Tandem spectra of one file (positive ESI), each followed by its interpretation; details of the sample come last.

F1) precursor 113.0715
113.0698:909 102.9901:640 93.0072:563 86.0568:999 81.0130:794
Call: Tentative composition C5H9N2O+. Much of the strong signal is not assigned to this ion. RT = 244 s

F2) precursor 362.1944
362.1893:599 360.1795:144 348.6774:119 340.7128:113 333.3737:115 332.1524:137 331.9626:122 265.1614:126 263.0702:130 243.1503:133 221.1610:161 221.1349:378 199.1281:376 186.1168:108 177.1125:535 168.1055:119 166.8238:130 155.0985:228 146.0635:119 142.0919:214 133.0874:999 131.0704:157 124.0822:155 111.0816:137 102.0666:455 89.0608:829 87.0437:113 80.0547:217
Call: Low-mass fragments fit 89.0608 C4H9O2+, 87.0437 C4H7O2+. Commonly read as 89.0608 (polyethylene glycol unit), though other structures fit. RT = 195 s

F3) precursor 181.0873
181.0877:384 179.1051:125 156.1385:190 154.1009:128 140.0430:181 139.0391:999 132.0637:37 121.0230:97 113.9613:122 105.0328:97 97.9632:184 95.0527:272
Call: Likely formula C10H12O3 ([M+H]+, ion C10H13O3+). RT = 257 s

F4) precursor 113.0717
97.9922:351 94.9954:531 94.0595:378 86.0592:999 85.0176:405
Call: Likely formula C5H8N2O ([M+H]+, ion C5H9N2O+). Much of the strong signal is not assigned to this ion. RT = 248 s

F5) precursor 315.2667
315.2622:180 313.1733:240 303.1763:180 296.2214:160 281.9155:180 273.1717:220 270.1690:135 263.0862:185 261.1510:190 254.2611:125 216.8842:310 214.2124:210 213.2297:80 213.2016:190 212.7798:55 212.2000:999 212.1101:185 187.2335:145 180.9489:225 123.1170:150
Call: Ion formula C17H35N2O3+; adduct and structure open. A better scan would help confirm this. Much of the strong signal is not assigned to this ion. RT = 245 s

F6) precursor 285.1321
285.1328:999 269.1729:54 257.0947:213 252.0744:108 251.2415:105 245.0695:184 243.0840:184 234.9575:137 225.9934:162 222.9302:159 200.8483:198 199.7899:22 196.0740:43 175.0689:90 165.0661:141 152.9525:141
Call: Tentative composition C12H22NaO6+. Another ion of the same compound would help confirm this. RT = 189 s

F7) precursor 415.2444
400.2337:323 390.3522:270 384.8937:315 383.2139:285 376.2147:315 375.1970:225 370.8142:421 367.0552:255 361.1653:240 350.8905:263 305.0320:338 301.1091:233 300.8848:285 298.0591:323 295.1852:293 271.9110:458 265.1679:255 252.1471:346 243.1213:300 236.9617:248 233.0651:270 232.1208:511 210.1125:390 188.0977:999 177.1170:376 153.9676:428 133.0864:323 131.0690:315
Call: Mass differences fit CH4O to 383.2139. Low-mass fragments fit 133.0864 C6H13O3+. Commonly read as 133.0864 (polyethylene glycol unit), though other structures fit. RT = 233 s

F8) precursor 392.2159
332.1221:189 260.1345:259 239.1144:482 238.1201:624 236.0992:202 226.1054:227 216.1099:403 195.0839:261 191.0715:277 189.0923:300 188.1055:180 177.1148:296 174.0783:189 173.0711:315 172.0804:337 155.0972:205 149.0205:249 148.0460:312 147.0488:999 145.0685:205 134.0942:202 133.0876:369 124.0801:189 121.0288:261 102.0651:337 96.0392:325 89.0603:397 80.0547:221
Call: Low-mass fragments fit 102.0651 C3H8N3O+, 89.0603 C4H9O2+. Commonly read as 89.0603 (polyethylene glycol unit), though other structures fit. RT = 207 s

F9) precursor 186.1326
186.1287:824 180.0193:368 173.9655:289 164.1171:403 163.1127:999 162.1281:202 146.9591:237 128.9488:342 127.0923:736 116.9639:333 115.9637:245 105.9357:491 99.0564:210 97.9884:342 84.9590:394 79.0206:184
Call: Not annotated. RT = 238 s

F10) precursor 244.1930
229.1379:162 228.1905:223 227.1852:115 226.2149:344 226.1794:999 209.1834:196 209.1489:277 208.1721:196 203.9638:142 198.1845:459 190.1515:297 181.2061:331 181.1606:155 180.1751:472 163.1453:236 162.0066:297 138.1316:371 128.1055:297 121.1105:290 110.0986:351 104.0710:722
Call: Ion formula C13H26NO3+; adduct and structure open. RT = 253 s

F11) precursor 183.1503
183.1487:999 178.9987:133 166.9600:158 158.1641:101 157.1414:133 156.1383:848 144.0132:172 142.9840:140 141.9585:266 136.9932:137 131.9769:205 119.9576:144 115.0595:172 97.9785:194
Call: Ion formula C10H19N2O+; adduct and structure open. A better scan would help confirm this. RT = 204 s

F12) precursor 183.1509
183.1496:989[precursor] 177.9835:66 161.9963:78 158.1015:41 157.1407:74 156.1382:999[C9H18NO+ (loss of HCN)] 155.9432:66 143.9964:62 142.9697:67 141.9702:79 137.8511:86 125.8620:28 124.1675:62 121.8887:81 111.0773:66 101.9554:88 100.8738:31 97.9942:86 97.9667:67 86.1122:86 76.8783:83
Call: Likely formula C10H18N2O ([M+H]+, ion C10H19N2O+). A better scan would help confirm this. RT = 201 s

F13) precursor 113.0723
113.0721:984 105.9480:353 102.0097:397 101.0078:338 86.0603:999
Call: Likely formula C5H8N2O ([M+H]+, ion C5H9N2O+). RT = 254 s

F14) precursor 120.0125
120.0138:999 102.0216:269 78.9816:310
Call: Likely inorganic or metal-containing ion. A better scan would help confirm this. RT = 246 s

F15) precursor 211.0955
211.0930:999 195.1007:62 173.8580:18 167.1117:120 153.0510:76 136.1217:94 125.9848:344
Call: Ion formula C9H16NaO4+; adduct and structure open. Another ion of the same compound would help confirm this. RT = 193 s

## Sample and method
Organism or sample type: Homo sapiens
MS platform: maXis
Study design: Skin molecules were sampled by swabbing the hands of volunteers and their mobile phones to test whether traces of a person can be detected on objects. Runs cover several hand samples per volunteer plus one phone sample.
Extract: ethanol-water (1:1)
Clinical group: healthy
Method: C18 reverse phase, ESI positive, maXis
Material: hand skin swab
Data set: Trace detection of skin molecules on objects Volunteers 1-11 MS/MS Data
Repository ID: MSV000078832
